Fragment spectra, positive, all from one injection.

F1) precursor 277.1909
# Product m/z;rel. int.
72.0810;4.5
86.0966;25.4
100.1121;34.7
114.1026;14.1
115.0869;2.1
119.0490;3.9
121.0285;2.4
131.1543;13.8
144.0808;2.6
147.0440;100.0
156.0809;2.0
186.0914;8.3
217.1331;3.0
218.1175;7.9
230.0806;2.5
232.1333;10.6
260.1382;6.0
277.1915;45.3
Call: Precursor loses C2H7N to 232.1333. Tentative formulas, best first: C16H25N2O2+ (score 0.51, explains 72%). If right, neutral C16H24N2O2, [M+H]+. If C16H25N2O2+: fragments: 232.1333 C14H18NO2+, 218.1175 C13H16NO2+, 147.0440 C9H7O2+, 131.1543 C7H19N2+, 100.1121 C6H14N+, 86.0966 C5H12N+, 72.0810 C4H10N+. RT 2.0 min.

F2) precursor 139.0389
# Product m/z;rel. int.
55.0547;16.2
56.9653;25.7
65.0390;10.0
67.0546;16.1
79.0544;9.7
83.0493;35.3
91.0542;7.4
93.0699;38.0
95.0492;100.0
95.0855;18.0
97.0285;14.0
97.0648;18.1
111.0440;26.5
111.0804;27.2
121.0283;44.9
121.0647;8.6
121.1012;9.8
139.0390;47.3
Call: C7H7O3+; most likely C7H6O3 as [M+H]+. No structure assigned. Estimated probability 0.73. RT 2.2 min.
Candidates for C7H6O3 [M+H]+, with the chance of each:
  3-(furan-2-yl)prop-2-enoic acid, O=C(O)C=Cc1ccco1: 0.13
  5-(2-oxopropylidene)furan-2-one, CC(=O)C=C1C=CC(=O)O1: 0.05
  other: 0.82
Peaks:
  55.0547 C4H7+
  65.0390 C5H5+
  67.0546 C5H7+
  83.0493 C5H7O+
  95.0492 C6H7O+
  97.0285 C5H5O2+
  111.0440 C6H7O2+
  121.0283 C7H5O2+
  139.0390 precursor

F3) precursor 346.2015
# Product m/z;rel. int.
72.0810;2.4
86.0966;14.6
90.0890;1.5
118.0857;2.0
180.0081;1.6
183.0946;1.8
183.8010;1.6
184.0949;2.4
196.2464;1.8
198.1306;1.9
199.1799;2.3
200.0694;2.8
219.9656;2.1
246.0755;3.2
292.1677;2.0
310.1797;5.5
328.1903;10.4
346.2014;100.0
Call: Tentative composition C20H28NO4+. Estimated probability 0.84. RT 2.2 min.
Peaks:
  72.0810 C4H10N+
  86.0966 C5H12N+
  118.0857 C5H12NO2+
  246.0755 C13H12NO4+
  292.1677 C17H24O4+•
  310.1797 C20H24NO2+
  328.1903 C20H26NO3+
  346.2014 precursor

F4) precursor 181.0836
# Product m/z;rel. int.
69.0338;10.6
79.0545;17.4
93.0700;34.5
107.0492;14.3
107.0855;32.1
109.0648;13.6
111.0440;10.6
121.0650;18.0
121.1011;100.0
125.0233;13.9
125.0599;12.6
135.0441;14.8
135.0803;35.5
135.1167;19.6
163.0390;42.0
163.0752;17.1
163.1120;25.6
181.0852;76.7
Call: Tentative composition C10H13O3+. Estimated probability 0.89. RT 2.3 min.
Peaks:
  69.0338 C4H5O+
  79.0545 C6H7+
  93.0700 C7H9+
  107.0492 C7H7O+
  107.0855 C8H11+
  109.0648 C7H9O+
  111.0440 C6H7O2+
  121.0650 C8H9O+
  125.0233 C6H5O3+
  125.0599 C7H9O2+
  135.0441 C8H7O2+
  135.0803 C9H11O+
  163.0752 C10H11O2+
  181.0852 precursor

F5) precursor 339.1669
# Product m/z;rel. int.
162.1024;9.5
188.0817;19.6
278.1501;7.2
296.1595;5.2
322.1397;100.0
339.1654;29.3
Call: C15H23N4O5+; most likely C15H22N4O5 as [M+H]+. No structure assigned. Estimated probability 0.72. RT 2.3 min.
Candidates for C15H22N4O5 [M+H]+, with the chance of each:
  Cc1cc2nc(NC(N)=O)n(CC(O)C(O)C(O)CO)c2cc1C (in silico): 0.14
  other: 0.86
Peaks:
  162.1024 C9H12N3+
  188.0817 C10H10N3O+
  278.1501 C14H20N3O3+
  296.1595 C14H22N3O4+
  322.1397 C15H20N3O5+
  339.1654 precursor

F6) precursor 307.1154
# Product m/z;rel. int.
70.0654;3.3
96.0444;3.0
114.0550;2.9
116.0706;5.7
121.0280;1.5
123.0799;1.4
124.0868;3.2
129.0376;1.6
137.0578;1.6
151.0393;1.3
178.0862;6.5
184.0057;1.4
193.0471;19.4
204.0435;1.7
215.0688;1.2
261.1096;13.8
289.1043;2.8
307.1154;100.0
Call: Precursor loses H2O to 289.1043, CH2O2 to 261.1096. Tentative formulas, best first: C12H15N6O4+ (score 0.79, explains 73%). If right, neutral C12H14N6O4, [M+H]+. If C12H15N6O4+: peaks explained: 289.1043 C12H13N6O3+, 261.1096 C11H13N6O2+, 193.0471 C6H5N6O2+, 151.0393 C8H7O3+, 124.0868 C6H10N3+, 123.0799 C8H11O+, 121.0280 C7H5O2+, 116.0706 C5H10NO2+, 114.0550 C5H8NO2+, 96.0444 C5H6NO+, 70.0654 C4H8N+. RT 2.3 min.

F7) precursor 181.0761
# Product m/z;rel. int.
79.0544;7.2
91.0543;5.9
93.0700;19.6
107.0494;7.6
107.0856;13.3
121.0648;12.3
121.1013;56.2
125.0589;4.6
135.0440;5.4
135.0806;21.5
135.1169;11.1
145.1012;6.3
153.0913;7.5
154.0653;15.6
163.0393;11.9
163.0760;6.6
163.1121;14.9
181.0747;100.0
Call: C12H9N2+; most likely C12H8N2 as [M+H]+. No structure assigned. RT 2.4 min.

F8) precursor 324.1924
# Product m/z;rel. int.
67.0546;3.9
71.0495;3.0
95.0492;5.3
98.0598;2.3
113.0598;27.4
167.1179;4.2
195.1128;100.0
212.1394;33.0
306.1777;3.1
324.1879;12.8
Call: C16H26N3O4+; most likely C16H25N3O4 as [M+H]+. No structure assigned. Estimated probability 0.79. RT 2.4 min.
Candidates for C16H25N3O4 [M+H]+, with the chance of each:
  CC(=CC(=O)NCCCC1NC(=O)C2CCCN2C1=O)CCO (in silico): 0.18
  Nocarazepine A, CC(=O)CCCNC(=O)C1(C)CCN2C(=O)C(C)NC(=O)C2C1: 0.05
  other: 0.77
Peaks:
  95.0492 C6H7O+
  113.0598 C6H9O2+
  167.1179 C9H15N2O+
  195.1128 C10H15N2O2+
  212.1394 C10H18N3O2+

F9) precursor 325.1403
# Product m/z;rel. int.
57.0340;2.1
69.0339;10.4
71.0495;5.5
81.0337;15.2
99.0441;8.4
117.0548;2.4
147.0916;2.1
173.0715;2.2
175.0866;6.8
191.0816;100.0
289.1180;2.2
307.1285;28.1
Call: [M+H]+ of C15H20N2O6, probably Quinoxalinedione + 2Methyl +, Cc1cc2[nH]c(=O)c(=O)n(CC(O)C(O)C(O)CO)c2cc1C. Estimated probability 0.84. RT 2.5 min.
Candidates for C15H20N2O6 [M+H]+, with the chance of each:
  Quinoxalinedione + 2Methyl +, Cc1cc2[nH]c(=O)c(=O)n(CC(O)C(O)C(O)CO)c2cc1C: 0.84
  other: 0.16
Peaks:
  69.0339 C4H5O+
  71.0495 C4H7O+
  81.0337 C5H5O+
  99.0441 C5H7O2+
  175.0866 C10H11N2O+
  191.0816 C10H11N2O2+ (*n1c(=O)c(=O)[nH]c2cc(C)c(C)cc21)
  307.1285 C15H19N2O5+

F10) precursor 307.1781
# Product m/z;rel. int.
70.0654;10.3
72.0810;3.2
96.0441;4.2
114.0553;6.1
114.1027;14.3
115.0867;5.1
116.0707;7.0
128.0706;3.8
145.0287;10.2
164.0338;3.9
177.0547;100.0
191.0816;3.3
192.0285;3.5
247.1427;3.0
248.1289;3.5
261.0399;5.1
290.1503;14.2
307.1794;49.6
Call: Fragments with one fitting formula: 116.0707 C5H10NO2+, 115.0867 C5H11N2O+, 114.1027 C5H12N3+, 114.0553 C5H8NO2+, 70.0654 C4H8N+. Tentative formulas, best first: C18H24N2NaO+ (score 0.18, explains 42%). RT 2.5 min.

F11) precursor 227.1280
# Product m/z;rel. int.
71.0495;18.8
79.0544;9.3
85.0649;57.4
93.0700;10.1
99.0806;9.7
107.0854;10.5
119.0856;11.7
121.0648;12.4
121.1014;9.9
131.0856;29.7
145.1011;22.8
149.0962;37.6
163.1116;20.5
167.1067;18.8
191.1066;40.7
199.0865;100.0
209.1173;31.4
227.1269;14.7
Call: [M+H]+ of C12H18O4, probably 12-hydroxyjasmonic acid, O=C(O)CC1CCC(=O)C1CC=CCCO. Class: Fatty Acyls. Estimated probability 0.84. RT 2.5 min.
Candidates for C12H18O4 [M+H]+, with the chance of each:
  12-hydroxyjasmonic acid, O=C(O)CC1CCC(=O)C1CC=CCCO: 0.84
  5-[2-(5-acetyloxolan-2-yl)ethyl]oxolan-2-one, CC(=O)C1CCC(CCC2CCC(=O)O2)O1: 0.03
  other: 0.13
Peaks:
  71.0495 C4H7O+ (*C=CCCO)
  79.0544 C6H7+
  85.0649 C5H9O+ (*CC=CCCO)
  93.0700 C7H9+
  99.0806 C6H11O+
  107.0854 C8H11+
  119.0856 C9H11+
  121.0648 C8H9O+
  131.0856 C10H11+
  149.0962 C10H13O+
  163.1116 C11H15O+
  167.1067 C10H15O2+ (*C1CCC(=O)C1CC=CCCO)
  191.1066 C12H15O2+
  209.1173 C12H17O3+
  227.1269 precursor

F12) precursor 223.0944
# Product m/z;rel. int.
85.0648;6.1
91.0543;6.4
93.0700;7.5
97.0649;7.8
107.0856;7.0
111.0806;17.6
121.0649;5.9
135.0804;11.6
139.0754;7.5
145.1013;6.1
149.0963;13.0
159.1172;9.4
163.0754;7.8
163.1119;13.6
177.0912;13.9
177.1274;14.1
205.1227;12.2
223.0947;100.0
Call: Tentative composition C10H16NaO4+. Estimated probability 0.59. RT 2.6 min.
Peaks:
  85.0648 C5H9O+
  91.0543 C7H7+
  93.0700 C7H9+
  97.0649 C6H9O+
  107.0856 C8H11+
  111.0806 C7H11O+
  121.0649 C8H9O+
  135.0804 C9H11O+
  139.0754 C8H11O2+
  149.0963 C10H13O+
  163.0754 C10H11O2+
  223.0947 precursor

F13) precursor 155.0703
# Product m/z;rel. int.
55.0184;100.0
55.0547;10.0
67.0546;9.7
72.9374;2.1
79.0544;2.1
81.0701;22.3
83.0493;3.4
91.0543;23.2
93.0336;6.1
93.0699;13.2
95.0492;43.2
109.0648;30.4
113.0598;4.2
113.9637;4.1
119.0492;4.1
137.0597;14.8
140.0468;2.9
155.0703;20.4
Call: Ion formula C8H11O3+; adduct and structure open. This scan alone may not settle the call. Estimated probability 0.93. RT 2.6 min.
Peaks:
  55.0184 C3H3O+
  55.0547 C4H7+
  67.0546 C5H7+
  81.0701 C6H9+
  91.0543 C7H7+
  93.0336 C6H5O+
  93.0699 C7H9+
  95.0492 C6H7O+
  109.0648 C7H9O+
  113.0598 C6H9O2+
  119.0492 C8H7O+
  137.0597 C8H9O2+
  155.0703 precursor

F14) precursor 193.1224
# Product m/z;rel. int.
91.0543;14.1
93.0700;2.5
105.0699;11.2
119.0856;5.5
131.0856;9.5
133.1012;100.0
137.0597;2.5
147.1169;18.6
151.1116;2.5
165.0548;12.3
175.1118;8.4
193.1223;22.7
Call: Likely Jasmonic acid, CCC=CCC1C(=O)CCC1CC(=O)O or a close isomer (C12H18O3, [M+H-H2O]+). Estimated probability 0.80. RT 2.6 min.
Candidates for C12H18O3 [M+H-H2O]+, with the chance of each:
  Jasmonic acid, CCC=CCC1C(=O)CCC1CC(=O)O: 0.37
  other: 0.63
Peaks:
  91.0543 C7H7+
  105.0699 C8H9+
  119.0856 C9H11+
  131.0856 C10H11+
  147.1169 C11H15+
  175.1118 C12H15O+
  193.1223 precursor

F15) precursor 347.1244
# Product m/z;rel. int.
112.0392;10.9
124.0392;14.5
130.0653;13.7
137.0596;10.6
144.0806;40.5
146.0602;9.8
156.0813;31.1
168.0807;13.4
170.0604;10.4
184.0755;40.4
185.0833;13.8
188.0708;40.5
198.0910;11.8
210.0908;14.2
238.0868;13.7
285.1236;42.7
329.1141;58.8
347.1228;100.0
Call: Precursor loses H2O to 329.1141. Tentative formulas, best first: C17H19N2O6+ (score 0.78, explains 97%). If right, neutral C17H18N2O6, [M+H]+. If C17H19N2O6+: main product ions: 329.1141 C17H17N2O5+, 285.1236 C16H17N2O3+, 238.0868 C15H12NO2+, 210.0908 C14H12NO+, 198.0910 C13H12NO+, 188.0708 C11H10NO2+, 184.0755 C12H10NO+, 170.0604 C11H8NO+, 168.0807 C12H10N+, 156.0813 C11H10N+, 146.0602 C9H8NO+, 144.0806 C10H10N+, 137.0596 C8H9O2+, 130.0653 C9H8N+, 124.0392 C6H6NO2+, 112.0392 C5H6NO2+. RT 2.6 min.

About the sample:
Source given for the study: environmental samples
Instrument: Q Exactive
Method: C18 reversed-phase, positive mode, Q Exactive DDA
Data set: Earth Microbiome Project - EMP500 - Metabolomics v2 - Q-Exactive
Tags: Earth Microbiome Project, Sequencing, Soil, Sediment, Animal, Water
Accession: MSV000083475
